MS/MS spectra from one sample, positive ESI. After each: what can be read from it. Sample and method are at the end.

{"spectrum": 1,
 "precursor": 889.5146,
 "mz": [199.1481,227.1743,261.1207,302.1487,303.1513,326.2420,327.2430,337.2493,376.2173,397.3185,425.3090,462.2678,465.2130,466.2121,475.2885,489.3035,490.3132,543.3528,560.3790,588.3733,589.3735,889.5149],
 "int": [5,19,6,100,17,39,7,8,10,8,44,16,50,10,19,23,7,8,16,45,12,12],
 "assignment": ["","C12H23N2O2+","","C16H20N3O3+","","C17H32N3O3+","","","C15H30N5O6+","C26H41N2O+","","","","","","","","","","C31H50N5O6+","","C47H69N8O9+ precursor"]}
ID: Tentatively CC(C)CC(N)C(=O)NC(CC(C)C)C(=O)NC(C(=O)NC(C(=O)NC(Cc1ccc(O)cc1)C(=O)N1CCCC1C(=O)NC(Cc1c[nH]c2ccccc12)C(=O)O)C(C)C)C(C)C or a related isomer (C47H68N8O9, [M+H]+). Likely class: Polypeptides. RT 4.7 min.
Possible structures for C47H68N8O9 [M+H]+ (probability): CC(C)CC(N)C(=O)NC(CC(C)C)C(=O)NC(C(=O)NC(C(=O)NC(Cc1ccc(O)cc1)C(=O)N1CCCC1C(=O)NC(Cc1c[nH]c2ccccc12)C(=O)O)C(C)C)C(C)C, p=0.66 | other, p=0.34

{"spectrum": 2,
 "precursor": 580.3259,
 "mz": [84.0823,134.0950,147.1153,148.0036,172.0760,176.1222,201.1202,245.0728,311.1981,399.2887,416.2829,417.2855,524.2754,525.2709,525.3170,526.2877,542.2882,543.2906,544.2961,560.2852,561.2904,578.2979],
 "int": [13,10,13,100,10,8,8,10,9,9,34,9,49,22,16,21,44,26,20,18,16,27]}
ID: Tentative composition C29H51NNaO7S+. RT 4.9 min.

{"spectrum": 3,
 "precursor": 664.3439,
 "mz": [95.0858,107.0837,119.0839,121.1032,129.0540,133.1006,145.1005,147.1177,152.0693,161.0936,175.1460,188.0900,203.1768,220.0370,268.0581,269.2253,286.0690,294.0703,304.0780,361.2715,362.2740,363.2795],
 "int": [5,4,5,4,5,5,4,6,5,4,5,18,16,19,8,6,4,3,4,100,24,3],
 "assignment": ["C7H11+","","C9H11+","","C6H9O3+","C10H13+","","","C8H10NO2+","","","C8H14NO4+","","","C15H10NO4+","C20H29+","","","","C23H37O3+","",""]}
ID: Ion C31H55NO12P+, likely [M+H]+ of C31H54NO12P; structure open. RT 6.1 min.
Possible structures for C31H54NO12P [M+H]+ (probability): CCCCCC=CCC=CCC=CCC=CCCCC(=O)OC(CO)COP(=O)(O)OCCNCC1(O)OCC(O)C(O)C1O (in silico), p=0.15 | CCCCCC=CCC=CCC=CCC=CCCCC(=O)OCC(O)COP(=O)(O)OCCNCC1(O)OCC(O)C(O)C1O (in silico), p=0.05 | other, p=0.80

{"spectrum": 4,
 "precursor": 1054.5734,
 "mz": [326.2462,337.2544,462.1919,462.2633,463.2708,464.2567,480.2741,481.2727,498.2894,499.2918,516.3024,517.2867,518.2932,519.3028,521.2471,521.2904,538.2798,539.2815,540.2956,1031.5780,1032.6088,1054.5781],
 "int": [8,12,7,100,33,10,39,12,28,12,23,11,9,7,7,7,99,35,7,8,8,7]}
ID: Composition C52H90N2NaO14S2+; not identified further. What was isolated is the M+1 isotope of that ion. RT 4.6 min.

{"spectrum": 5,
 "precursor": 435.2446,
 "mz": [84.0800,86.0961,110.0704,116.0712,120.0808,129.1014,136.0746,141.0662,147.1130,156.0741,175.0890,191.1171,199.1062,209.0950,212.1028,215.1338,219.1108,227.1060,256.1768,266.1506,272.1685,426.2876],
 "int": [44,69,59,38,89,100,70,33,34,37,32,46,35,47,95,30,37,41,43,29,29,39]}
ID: Small ions: 129.1014 C6H13N2O+, 120.0808 C8H10N+, 110.0704 C5H8N3+, 86.0961 C5H12N+, 84.0800 C5H10N+. Possible markers: 120.0808 (phenylalanine immonium), 110.0704 (histidine immonium), 86.0961 (leucine or isoleucine immonium). RT 3.4 min.

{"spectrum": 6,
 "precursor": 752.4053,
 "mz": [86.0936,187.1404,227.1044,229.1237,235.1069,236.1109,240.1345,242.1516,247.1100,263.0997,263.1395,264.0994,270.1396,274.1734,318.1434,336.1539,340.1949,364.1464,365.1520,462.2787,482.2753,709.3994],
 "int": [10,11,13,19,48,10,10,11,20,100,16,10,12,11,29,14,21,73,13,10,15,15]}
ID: Mass differences fit HNCO to 709.3994. RT 5.2 min.

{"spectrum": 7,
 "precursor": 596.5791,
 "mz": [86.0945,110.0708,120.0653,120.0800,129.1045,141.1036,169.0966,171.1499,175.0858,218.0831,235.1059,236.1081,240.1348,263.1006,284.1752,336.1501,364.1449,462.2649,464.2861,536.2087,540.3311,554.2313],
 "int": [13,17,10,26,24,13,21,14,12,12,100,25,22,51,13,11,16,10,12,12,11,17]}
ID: Small ions: 169.0966 C8H13N2O2+, 120.0800 C8H10N+, 120.0653 C4H10NO3+, 110.0708 C5H8N3+. Possible markers: 120.0800 (phenylalanine immonium), 110.0708 (histidine immonium). RT 5.0 min.

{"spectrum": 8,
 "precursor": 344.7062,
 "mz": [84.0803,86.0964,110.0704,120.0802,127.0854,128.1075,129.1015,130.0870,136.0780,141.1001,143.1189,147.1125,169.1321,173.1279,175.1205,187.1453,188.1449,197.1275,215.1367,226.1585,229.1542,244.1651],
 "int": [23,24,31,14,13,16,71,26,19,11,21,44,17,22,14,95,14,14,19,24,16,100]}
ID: Small ions: 129.1015 C6H13N2O+, 120.0802 C8H10N+, 110.0704 C5H8N3+, 86.0964 C5H12N+, 84.0803 C5H10N+. Possible markers: 110.0704 (histidine immonium), 86.0964 (leucine or isoleucine immonium), 84.0803 (lysine or pipecolate immonium). RT 3.7 min.

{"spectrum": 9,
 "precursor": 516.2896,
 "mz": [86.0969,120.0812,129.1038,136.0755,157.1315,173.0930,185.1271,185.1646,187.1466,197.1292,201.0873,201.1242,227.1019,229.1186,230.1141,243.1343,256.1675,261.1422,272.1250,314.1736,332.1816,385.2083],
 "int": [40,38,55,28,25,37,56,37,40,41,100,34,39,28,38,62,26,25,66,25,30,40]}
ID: Small ions: 136.0755 C8H10NO+. Possible markers: 136.0755 (tyrosine immonium). RT 3.8 min.

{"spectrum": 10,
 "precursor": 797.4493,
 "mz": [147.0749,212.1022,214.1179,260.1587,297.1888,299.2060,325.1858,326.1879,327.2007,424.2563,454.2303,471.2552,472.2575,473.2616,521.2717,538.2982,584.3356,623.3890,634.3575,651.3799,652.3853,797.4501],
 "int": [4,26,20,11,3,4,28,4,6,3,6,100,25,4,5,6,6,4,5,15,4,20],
 "assignment": ["C5H11N2O3+","C9H14N3O3+","C9H16N3O3+","C11H22N3O4+","","C14H27N4O3+","","","","","C25H32N3O5+","","","","","C28H44NO9+","","","","","","C35H61N10O11+ precursor"]}
ID: Ion C35H61N10O11+, likely [M+H]+ of C35H60N10O11; structure open. RT 3.9 min.

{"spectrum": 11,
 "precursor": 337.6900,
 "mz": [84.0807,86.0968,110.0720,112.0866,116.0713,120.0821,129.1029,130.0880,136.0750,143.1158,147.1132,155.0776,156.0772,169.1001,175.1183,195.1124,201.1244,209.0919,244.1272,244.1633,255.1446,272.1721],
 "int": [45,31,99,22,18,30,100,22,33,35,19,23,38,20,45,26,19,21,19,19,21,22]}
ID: Small ions: 136.0750 C8H10NO+, 84.0807 C5H10N+. Possible markers: 136.0750 (tyrosine immonium), 84.0807 (lysine or pipecolate immonium). RT 3.7 min.

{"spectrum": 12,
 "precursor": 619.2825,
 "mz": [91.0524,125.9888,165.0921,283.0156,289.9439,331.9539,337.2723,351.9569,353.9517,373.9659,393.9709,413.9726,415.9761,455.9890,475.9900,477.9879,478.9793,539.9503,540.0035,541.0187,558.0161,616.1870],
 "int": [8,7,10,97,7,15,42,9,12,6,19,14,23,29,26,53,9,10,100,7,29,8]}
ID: Tentative composition C27H49NaO12P+. Another ion of the same compound would help confirm this. Much of the strong signal is not assigned to this ion. RT 6.1 min.

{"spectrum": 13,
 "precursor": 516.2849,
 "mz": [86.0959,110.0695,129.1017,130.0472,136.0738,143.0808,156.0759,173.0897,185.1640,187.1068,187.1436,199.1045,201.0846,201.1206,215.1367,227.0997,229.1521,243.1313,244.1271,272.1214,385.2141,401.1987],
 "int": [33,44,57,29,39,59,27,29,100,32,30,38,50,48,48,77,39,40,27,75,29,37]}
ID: Small ions: 156.0759 C6H10N3O2+, 143.0808 C6H11N2O2+, 129.1017 C6H13N2O+, 86.0959 C5H12N+. Possible markers: 86.0959 (leucine or isoleucine immonium). RT 3.8 min.

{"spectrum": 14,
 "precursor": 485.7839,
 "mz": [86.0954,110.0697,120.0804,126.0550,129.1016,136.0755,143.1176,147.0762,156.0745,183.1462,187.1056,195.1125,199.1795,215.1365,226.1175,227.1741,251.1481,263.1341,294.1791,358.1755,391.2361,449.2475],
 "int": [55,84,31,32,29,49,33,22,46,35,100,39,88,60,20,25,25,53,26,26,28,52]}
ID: Small ions: 143.1176 C7H15N2O+, 136.0755 C8H10NO+, 129.1016 C6H13N2O+, 120.0804 C8H10N+, 86.0954 C5H12N+. Possible markers: 136.0755 (tyrosine immonium), 120.0804 (phenylalanine immonium), 86.0954 (leucine or isoleucine immonium). RT 4.3 min.

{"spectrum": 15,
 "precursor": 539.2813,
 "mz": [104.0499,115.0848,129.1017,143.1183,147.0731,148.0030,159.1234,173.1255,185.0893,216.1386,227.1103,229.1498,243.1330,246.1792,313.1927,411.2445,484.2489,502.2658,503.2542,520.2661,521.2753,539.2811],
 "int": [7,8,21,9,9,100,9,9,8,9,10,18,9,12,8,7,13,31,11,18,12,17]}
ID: Small ions: 159.1234 C6H15N4O+, 129.1017 C6H13N2O+. RT 4.2 min.

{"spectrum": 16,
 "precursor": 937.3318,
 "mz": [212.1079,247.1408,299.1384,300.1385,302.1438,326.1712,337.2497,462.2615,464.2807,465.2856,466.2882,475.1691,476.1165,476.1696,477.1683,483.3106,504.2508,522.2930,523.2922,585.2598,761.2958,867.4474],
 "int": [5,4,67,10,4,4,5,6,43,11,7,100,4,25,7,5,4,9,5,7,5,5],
 "assignment": ["","","C17H19N2O3+","C9H22N3O8+","C10H24NO9+","","","","","","C24H40N3O6+","C23H27N2O9+","","","","","","C30H40N3O5+","","","",""]}
ID: Tentatively Bilirubin diglucuronide, C=CC1=C(C)C(=Cc2[nH]c(Cc3[nH]c(C=C4NC(=O)C(C)=C4C=C)c(C)c3CCC(=O)OC3OC(C(=O)O)C(O)C(O)C3O)c(CCC(=O)OC3OC(C(=O)O)C(O)C(O)C3O)c2C)NC1=O or a related isomer (C45H52N4O18, [M+H]+). Likely class: Tetrapyrroles and derivatives. RT 5.0 min.
Possible structures for C45H52N4O18 [M+H]+ (probability): Bilirubin diglucuronide, C=CC1=C(C)C(=Cc2[nH]c(Cc3[nH]c(C=C4NC(=O)C(C)=C4C=C)c(C)c3CCC(=O)OC3OC(C(=O)O)C(O)C(O)C3O)c(CCC(=O)OC3OC(C(=O)O)C(O)C(O)C3O)c2C)NC1=O, p=0.30 | C=CC1=C(C)C(OC(=O)C2OC(O)C(O)C(O)C2O)=NC1=Cc1[nH]c(Cc2[nH]c(C=C3N=C(OC(=O)C4OC(O)C(O)C(O)C4O)C(C=C)=C3C)c(C)c2CCC(=O)O)c(CCC(=O)O)c1C, p=0.04 | other, p=0.66

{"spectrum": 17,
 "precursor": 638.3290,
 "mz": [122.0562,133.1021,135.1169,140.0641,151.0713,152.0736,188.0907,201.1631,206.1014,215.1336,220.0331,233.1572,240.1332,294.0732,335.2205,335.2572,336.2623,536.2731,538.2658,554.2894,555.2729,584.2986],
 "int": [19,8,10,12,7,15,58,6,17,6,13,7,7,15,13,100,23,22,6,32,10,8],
 "assignment": ["","","C10H15+","","","","C8H14NO4+","C15H21+","C8H16NO5+","","","","","","C20H31O4+","C21H35O3+","","C28H43NO7P+","","","",""]}
ID: Tentatively Hexosyl LPE 18:3, CCC=CCC=CCC=CCCCCCCCC(=O)OC(CO)COP(=O)(O)OCCNC1OC(CO)C(O)C(O)C1O or a related isomer (C29H52NO12P, [M+H]+). Likely class: Glycerophospholipids. RT 5.9 min.
Possible structures for C29H52NO12P [M+H]+ (probability): Hexosyl LPE 18:3, CCC=CCC=CCC=CCCCCCCCC(=O)OC(CO)COP(=O)(O)OCCNC1OC(CO)C(O)C(O)C1O, p=0.19 | CCC=CCC=CCC=CCCCCCCCC(=O)OCC(O)COP(=O)(O)OCCNCC1(O)OCC(O)C(O)C1O (in silico), p=0.07 | CCC=CCC=CCC=CCCCCCCCC(=O)OC(CO)COP(=O)(O)OCCNCC1(O)OCC(O)C(O)C1O (in silico), p=0.04 | other, p=0.70

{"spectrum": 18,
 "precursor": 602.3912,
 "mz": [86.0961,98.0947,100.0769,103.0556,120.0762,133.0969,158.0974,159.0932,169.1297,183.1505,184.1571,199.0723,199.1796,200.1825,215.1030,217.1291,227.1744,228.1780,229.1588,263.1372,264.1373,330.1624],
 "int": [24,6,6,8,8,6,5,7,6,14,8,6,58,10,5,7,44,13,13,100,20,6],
 "assignment": ["C5H12N+","","","","C3H10N3O2+","C5H13N2O2+","","","","","","","C11H23N2O+","","","C8H17N4O3+","C12H23N2O2+","","","C14H19N2O3+","C18H18NO+",""]}
ID: Ion C32H52N5O6+, likely [M+H]+ of C32H51N5O6; structure open. Likely class: Polypeptides. RT 4.6 min.
Possible structures for C32H51N5O6 [M+H]+ (probability): CCC(C)C(N)C(=O)NC(C(=O)NC(C(=O)N1CCCC1C(=O)NC(Cc1ccccc1)C(=O)O)C(C)CC)C(C)CC (in silico), p=0.11 | other, p=0.89

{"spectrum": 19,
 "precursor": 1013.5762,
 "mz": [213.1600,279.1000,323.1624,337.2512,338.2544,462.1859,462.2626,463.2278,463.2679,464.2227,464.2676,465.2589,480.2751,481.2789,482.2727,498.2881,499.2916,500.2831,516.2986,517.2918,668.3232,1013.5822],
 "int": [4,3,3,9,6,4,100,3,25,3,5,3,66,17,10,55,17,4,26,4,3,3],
 "assignment": ["","","","","","","C29H36NO4+","","","","","","C26H42NO5S+","","","","","","","","","C52H89N2O13S2+ precursor"]}
ID: Tentative composition C52H89N2O13S2+. Another ion of the same compound would help confirm this. RT 4.6 min.

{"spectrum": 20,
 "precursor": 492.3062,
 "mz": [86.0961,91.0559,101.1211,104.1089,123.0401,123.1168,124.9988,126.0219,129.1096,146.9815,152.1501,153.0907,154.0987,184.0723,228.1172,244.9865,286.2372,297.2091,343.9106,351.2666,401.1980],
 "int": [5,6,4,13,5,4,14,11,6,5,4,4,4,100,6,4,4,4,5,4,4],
 "assignment": ["C5H12N+","","","","","C9H15+","C2H6O4P+","","","","","C9H13O2+","","C5H15NO4P+","","","","","","",""]}
ID: Tentatively the lipid LPC 16:2 (C24H46NO7P, [M+H]+). This scan alone may not settle the call. RT 5.9 min.

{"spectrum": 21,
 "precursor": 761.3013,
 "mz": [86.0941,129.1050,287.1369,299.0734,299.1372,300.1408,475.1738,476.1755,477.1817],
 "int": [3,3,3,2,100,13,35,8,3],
 "assignment": ["","","","","C17H19N2O3+","","","",""]}
ID: Tentatively Bilirubin glucuronide, C=CC1=C(C)C(=Cc2[nH]c(Cc3[nH]c(C=C4NC(=O)C(C)=C4C=C)c(C)c3CCC(=O)O)c(CCC(=O)OC3OC(C(=O)O)C(O)C(O)C3O)c2C)NC1=O or a related isomer (C39H44N4O12, [M+H]+). RT 5.4 min.
Possible structures for C39H44N4O12 [M+H]+ (probability): Bilirubin glucuronide, C=CC1=C(C)C(=Cc2[nH]c(Cc3[nH]c(C=C4NC(=O)C(C)=C4C=C)c(C)c3CCC(=O)O)c(CCC(=O)OC3OC(C(=O)O)C(O)C(O)C3O)c2C)NC1=O, p=0.23 | mono(glucosyluronic acid)bilirubin, C=CC1=C(C)C(=Cc2[nH]c(Cc3[nH]c(C=C4NC(=O)C(C)=C4C=C)c(C)c3CCC(=O)OC3OC(C(=O)O)C(O)C(O)C3O)c(CCC(=O)O)c2C)NC1=O, p=0.21 | C=CC1=C(C)C(=Cc2[nH]c(Cc3[nH]c(C=C4NC(=O)C(C)=C4C=C)c(C)c3CCC(=O)O)c(CCC(=O)OC3C(O)C(O)OC(C(=O)O)C3O)c2C)NC1=O, p=0.03 | C=CC1=C(C)C(=Cc2[nH]c(Cc3[nH]c(C=C4NC(=O)C(C)=C4C=C)c(C)c3CCC(=O)O)c(CCC(=O)OC3C(O)OC(C(=O)O)C(O)C3O)c2C)NC1=O, p=0.03 | other, p=0.50

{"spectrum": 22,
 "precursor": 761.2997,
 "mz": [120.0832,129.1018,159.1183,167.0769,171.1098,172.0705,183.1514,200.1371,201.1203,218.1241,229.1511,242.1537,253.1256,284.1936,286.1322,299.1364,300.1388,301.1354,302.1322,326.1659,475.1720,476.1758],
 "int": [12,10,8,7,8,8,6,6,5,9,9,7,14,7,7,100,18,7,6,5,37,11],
 "assignment": ["","C6H13N2O+","","","","C6H10N3O3+","","","","","","C16H20NO+","","","C19H16N3+","C17H19N2O3+","","","C12H20N3O6+","","",""]}
ID: Tentative composition C39H45N4O12+. Likely class: Tetrapyrroles and derivatives. RT 5.4 min.
Possible structures for C39H44N4O12 [M+H]+ (probability): Bilirubin glucuronide, C=CC1=C(C)C(=Cc2[nH]c(Cc3[nH]c(C=C4NC(=O)C(C)=C4C=C)c(C)c3CCC(=O)O)c(CCC(=O)OC3OC(C(=O)O)C(O)C(O)C3O)c2C)NC1=O, p=0.22 | mono(glucosyluronic acid)bilirubin, C=CC1=C(C)C(=Cc2[nH]c(Cc3[nH]c(C=C4NC(=O)C(C)=C4C=C)c(C)c3CCC(=O)OC3OC(C(=O)O)C(O)C(O)C3O)c(CCC(=O)O)c2C)NC1=O, p=0.10 | C=CC1=C(C)C(=Cc2[nH]c(Cc3[nH]c(C=C4NC(=O)C(C)=C4C=C)c(C)c3CCC(=O)O)c(CCC(=O)OC3C(O)OC(C(=O)O)C(O)C3O)c2C)NC1=O, p=0.05 | C=CC1=C(C)C(=CC2=NC(Cc3[nH]c(C=C4NC(=O)C(C)=C4C=C)c(C)c3CCC(=O)OC3OC(C(=O)O)C(O)C(O)C3O)C(CCC(=O)O)=C2C)NC1=O, p=0.05 | other, p=0.58

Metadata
Species: Mus musculus
Mass spectrometer: maXis
Sample: background: antibiotic treated (ampicillin, vancomycin, neomycin, metronidazole); material: duodenum; treatment: gavage of Glycocholic acid; extract: methanol-water (7:3); health: healthy; method: C18 reverse phase, ESI positive, maXis Impact HD
Title: Antibiotic Mice All Tissue
